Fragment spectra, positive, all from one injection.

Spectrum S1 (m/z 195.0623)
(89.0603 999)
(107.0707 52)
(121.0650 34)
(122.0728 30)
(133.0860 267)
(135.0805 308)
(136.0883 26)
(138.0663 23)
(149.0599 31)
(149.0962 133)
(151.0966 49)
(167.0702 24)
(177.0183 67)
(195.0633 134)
Low-mass fragments fit 107.0707 C4H11O3+, 89.0603 C4H9O2+. RT = 63 s

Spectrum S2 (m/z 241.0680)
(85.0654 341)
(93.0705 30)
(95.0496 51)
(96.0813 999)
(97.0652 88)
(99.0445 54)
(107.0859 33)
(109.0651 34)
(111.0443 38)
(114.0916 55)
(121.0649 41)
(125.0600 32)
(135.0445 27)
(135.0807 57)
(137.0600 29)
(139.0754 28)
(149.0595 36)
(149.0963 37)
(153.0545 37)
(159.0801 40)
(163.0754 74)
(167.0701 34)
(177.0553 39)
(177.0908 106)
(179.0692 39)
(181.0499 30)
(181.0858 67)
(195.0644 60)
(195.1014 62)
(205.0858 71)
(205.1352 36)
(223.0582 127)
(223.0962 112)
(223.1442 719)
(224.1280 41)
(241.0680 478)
C9H14NaO6+; most likely C9H14O6 as [M+Na]+. No structure assigned. Much of the strong signal is not assigned to this ion. RT = 71 s

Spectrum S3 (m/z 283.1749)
(81.0706 26)
(87.0448 27)
(89.0603 999) <C4H9O2+>
(93.0705 26)
(95.0857 24)
(99.0447 31)
(109.1016 25)
(111.0446 31)
(119.0494 29)
(121.1016 22)
(123.0442 22)
(123.0809 73)
(133.0861 472)
(135.0446 23)
(151.0969 43) <C6H15O4+>
(163.0753 28)
(163.1117 25)
(177.0550 24)
(177.0918 24)
(177.1121 62) <C8H17O4+>
(179.0681 23)
(181.0481 22)
(193.0844 51)
(205.0865 37)
(219.0658 27)
(219.1024 41)
(223.0589 33)
(225.1121 28)
(237.0742 87)
(237.1127 30)
(239.0891 45)
(239.1511 25)
(247.0967 43)
(265.0685 86)
(265.1046 102)
(283.1777 102) <precursor>
[M+H]+ of C12H26O7; best candidate, uncertain: Hexaethylene glycol, OCCOCCOCCOCCOCCOCCO. Likely class: Organooxygen compounds. RT = 79 s.
Chance of each structure for C12H26O7 [M+H]+: Hexaethylene glycol, OCCOCCOCCOCCOCCOCCO (0.61); not listed (0.39)

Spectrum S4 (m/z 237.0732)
(79.0548 11) <C6H7+>
(83.0497 13) <C5H7O+>
(87.0446 101) <C4H7O2+>
(95.0497 22) <C6H7O+>
(97.0652 12) <C6H9O+>
(99.0444 18) <C5H7O2+>
(109.0651 17) <C7H9O+>
(111.0443 12) <C6H7O2+>
(115.0757 18) <C6H11O2+>
(119.0853 11) <C9H11+>
(121.0651 21) <C8H9O+>
(123.0806 16)
(131.0856 12)
(135.0804 17)
(149.0597 17) <C9H9O2+>
(149.0961 16)
(156.0738 15)
(159.0802 13)
(163.0751 20) <C10H11O2+>
(173.0963 15)
(175.0382 17)
(177.0540 17)
(177.0902 23)
(179.0692 12) <C8H12NaO3+>
(184.0682 15)
(191.0329 30) <C8H8NaO4+>
(191.0694 30)
(191.1054 25)
(193.0836 49) <C9H14NaO3+>
(201.0180 27)
(201.0913 11)
(202.0793 20)
(219.0279 62)
(219.0635 26) <C10H12NaO4+>
(219.1006 31)
(237.0733 999) <precursor>
C10H14NaO5+; most likely C10H14O5 as [M+Na]+. No structure assigned. RT = 84 s

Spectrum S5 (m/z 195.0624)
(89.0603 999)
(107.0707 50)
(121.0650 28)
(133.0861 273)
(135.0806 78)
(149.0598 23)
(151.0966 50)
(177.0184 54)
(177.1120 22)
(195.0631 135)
Best ion formula, uncertain: C6H15N2OS2+. This scan alone may not settle the call. Much of the strong signal is not assigned to this ion. RT = 88 s

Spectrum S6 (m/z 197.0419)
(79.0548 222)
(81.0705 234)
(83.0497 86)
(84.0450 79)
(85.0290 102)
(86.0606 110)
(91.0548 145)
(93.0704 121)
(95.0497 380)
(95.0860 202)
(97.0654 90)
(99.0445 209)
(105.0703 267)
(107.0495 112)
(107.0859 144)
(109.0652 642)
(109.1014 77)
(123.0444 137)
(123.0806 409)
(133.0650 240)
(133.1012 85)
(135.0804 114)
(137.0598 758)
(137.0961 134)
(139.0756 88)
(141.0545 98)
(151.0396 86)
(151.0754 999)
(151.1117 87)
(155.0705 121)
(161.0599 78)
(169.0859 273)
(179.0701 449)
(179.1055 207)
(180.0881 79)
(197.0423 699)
Best ion formula, uncertain: C7H10NaO5+. Much of the strong signal is not assigned to this ion. RT = 90 s

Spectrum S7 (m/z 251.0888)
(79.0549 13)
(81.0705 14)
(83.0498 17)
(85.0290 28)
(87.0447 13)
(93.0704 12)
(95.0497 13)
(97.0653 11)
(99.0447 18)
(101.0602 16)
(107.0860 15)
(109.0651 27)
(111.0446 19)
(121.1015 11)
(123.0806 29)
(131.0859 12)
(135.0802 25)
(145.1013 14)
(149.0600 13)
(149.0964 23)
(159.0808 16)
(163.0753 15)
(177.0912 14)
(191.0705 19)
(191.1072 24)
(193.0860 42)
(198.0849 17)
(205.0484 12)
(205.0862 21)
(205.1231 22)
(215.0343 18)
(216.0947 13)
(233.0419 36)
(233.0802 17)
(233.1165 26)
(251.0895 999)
Losses from the precursor: C2H6O to 205.0484. Low-mass fragments fit 111.0446 C6H7O2+, 109.0651 C7H9O+, 107.0860 C8H11+, 101.0602 C5H9O2+, 99.0447 C5H7O2+, 97.0653 C6H9O+, 95.0497 C6H7O+, 93.0704 C7H9+, 87.0447 C4H7O2+, 85.0290 C4H5O2+, 83.0498 C5H7O+, 81.0705 C6H9+, 79.0549 C6H7+. RT = 99 s

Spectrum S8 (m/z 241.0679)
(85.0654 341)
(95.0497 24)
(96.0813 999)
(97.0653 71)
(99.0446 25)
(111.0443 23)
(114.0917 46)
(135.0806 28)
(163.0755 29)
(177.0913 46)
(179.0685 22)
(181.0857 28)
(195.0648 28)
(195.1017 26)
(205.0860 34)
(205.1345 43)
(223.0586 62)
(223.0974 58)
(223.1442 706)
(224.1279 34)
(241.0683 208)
C9H14NaO6+; most likely C9H14O6 as [M+Na]+. No structure assigned. Much of the strong signal is not assigned to this ion. RT = 101 s

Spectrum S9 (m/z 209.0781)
(79.0549 34) <C6H7+>
(89.0603 150) <C4H9O2+>
(91.0546 31) <C7H7+>
(93.0703 51) <C7H9+>
(95.0496 38) <C6H7O+>
(97.0654 23) <C6H9O+>
(99.0444 25) <C5H7O2+>
(103.0758 130) <C5H11O2+>
(105.0706 22) <C8H9+>
(107.0495 111) <C7H7O+>
(107.0859 47) <C8H11+>
(109.0653 28) <C7H9O+>
(111.0444 43) <C6H7O2+>
(117.0700 30) <C9H9+>
(121.0650 139) <C8H9O+>
(123.0807 32)
(133.0860 50)
(135.0445 51) <C8H7O2+>
(135.0805 195)
(139.0754 36) <C8H11O2+>
(145.0647 32)
(145.1009 25)
(149.0598 105) <C9H9O2+>
(149.0961 120)
(151.0753 26) <C9H11O2+>
(153.0549 24) <C8H9O3+>
(163.0393 53)
(163.0754 169)
(163.1115 59)
(167.0703 192) <C9H11O3+>
(173.0233 68)
(181.0855 53)
(191.0337 179)
(191.0698 70)
(191.1052 36)
(209.0786 999) <precursor>
C9H14NaO4+; most likely C9H14O4 as [M+Na]+. No structure assigned. This scan alone may not settle the call. RT = 123 s

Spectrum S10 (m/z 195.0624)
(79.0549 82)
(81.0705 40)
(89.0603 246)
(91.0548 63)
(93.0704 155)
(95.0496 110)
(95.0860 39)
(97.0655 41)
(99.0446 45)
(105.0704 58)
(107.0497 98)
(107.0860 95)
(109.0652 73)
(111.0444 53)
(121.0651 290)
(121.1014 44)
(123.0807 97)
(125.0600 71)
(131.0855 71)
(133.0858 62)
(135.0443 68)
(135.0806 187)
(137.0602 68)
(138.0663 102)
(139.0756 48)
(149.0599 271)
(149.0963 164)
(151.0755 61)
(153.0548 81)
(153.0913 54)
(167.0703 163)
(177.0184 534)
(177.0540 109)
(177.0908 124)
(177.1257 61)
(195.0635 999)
Best ion formula, uncertain: C8H12NaO4+. RT = 125 s

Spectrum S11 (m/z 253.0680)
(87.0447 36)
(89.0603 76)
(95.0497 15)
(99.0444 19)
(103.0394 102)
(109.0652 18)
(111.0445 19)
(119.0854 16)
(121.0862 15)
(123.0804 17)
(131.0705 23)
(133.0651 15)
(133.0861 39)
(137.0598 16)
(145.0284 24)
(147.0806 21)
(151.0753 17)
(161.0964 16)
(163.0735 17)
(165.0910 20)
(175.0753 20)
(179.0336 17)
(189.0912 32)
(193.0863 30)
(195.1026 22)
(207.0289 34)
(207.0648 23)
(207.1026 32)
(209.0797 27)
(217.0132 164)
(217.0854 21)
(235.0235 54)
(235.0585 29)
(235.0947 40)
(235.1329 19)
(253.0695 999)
C10H14NaO6+; most likely C10H14O6 as [M+Na]+. No structure assigned. RT = 127 s

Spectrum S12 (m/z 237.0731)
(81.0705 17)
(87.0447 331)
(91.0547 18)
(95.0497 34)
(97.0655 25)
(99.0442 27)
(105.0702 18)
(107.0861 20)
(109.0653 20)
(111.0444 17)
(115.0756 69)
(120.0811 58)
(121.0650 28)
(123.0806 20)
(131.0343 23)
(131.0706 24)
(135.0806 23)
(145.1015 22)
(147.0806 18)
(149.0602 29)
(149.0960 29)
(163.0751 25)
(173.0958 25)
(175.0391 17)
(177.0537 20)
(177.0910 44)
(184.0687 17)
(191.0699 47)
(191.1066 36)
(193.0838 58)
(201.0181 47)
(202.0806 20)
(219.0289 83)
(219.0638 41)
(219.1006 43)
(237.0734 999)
Losses from the precursor: H2O to 219.0638, CO2 to 193.0838. Low-mass fragments fit 131.0706 C6H11O3+, 131.0343 C5H7O4+, 121.0650 C8H9O+, 115.0756 C6H11O2+, 111.0444 C6H7O2+, 109.0653 C7H9O+, 107.0861 C8H11+, 105.0702 C8H9+, 99.0442 C5H7O2+, 97.0655 C6H9O+, 95.0497 C6H7O+, 91.0547 C7H7+, 87.0447 C4H7O2+, 81.0705 C6H9+. Formula candidates: C10H14NaO5+ 0.26. RT = 127 s

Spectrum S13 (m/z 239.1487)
(89.0602 999) <C4H9O2+>
(133.0860 423)
(151.0965 29)
(175.0754 21)
(177.1121 37)
(179.0701 24)
(193.0856 36)
(195.1224 23)
(221.0795 51)
(239.1479 87) <precursor>
[M+H]+ of C10H22O6; best candidate, uncertain: pentaethylene glycol, OCCOCCOCCOCCOCCO. Likely class: Organooxygen compounds. RT = 128 s.
Chance of each structure for C10H22O6 [M+H]+: pentaethylene glycol, OCCOCCOCCOCCOCCO (0.58); not listed (0.42)

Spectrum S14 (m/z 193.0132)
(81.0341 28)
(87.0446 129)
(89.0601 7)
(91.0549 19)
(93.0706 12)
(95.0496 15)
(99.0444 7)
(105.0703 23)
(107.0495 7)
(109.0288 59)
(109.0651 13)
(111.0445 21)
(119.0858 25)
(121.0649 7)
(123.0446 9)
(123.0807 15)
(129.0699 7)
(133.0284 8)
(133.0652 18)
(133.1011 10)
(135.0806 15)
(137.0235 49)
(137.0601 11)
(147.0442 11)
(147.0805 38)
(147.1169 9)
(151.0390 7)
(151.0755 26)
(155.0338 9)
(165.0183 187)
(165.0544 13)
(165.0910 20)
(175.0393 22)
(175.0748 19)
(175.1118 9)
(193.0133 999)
C9H5O5+; most likely C9H4O5 as [M+H]+. No structure assigned. RT = 129 s

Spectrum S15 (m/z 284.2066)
(87.0448 23)
(89.0603 776) <C4H9O2+>
(90.0636 56)
(99.0445 21)
(103.0397 28)
(117.0549 63) <C5H9O3+>
(133.0861 652)
(134.0892 39)
(151.0965 56) <C6H15O4+>
(177.1123 93)
(195.1229 46) <C8H19O5+>
(239.1489 999) <C10H23O6+>
(242.9956 43)
[M+NH4]+ of C12H26O6; best candidate, uncertain: 3,6,9,12,15-Pentaoxaheptadecan-1-ol, CCOCCOCCOCCOCCOCCO. Likely class: Organooxygen compounds. RT = 147 s.
Chance of each structure for C12H26O6 [M+NH4]+: 3,6,9,12,15-Pentaoxaheptadecan-1-ol, CCOCCOCCOCCOCCOCCO (0.54); not listed (0.46)

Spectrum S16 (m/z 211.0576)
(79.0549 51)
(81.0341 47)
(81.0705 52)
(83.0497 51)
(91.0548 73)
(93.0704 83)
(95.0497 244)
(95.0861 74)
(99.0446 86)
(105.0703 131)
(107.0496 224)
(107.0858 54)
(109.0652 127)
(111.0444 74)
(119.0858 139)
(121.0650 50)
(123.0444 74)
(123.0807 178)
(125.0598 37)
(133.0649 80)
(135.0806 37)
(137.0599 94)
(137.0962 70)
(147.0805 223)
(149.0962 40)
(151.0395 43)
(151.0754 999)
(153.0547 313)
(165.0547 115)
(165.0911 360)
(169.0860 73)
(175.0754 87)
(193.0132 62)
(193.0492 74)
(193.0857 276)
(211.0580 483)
Low-mass fragments fit 111.0444 C6H7O2+, 109.0652 C7H9O+, 99.0446 C5H7O2+, 95.0497 C6H7O+, 83.0497 C5H7O+, 81.0705 C6H9+, 79.0549 C6H7+. RT = 147 s

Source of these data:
Species named by the depositors: Lingulodinium
Instrument: Q Exactive
Sample metadata: setting: coastal pier, red tide bloom; material: sea spray aerosol (PPL extracted); method: positive mode
Study: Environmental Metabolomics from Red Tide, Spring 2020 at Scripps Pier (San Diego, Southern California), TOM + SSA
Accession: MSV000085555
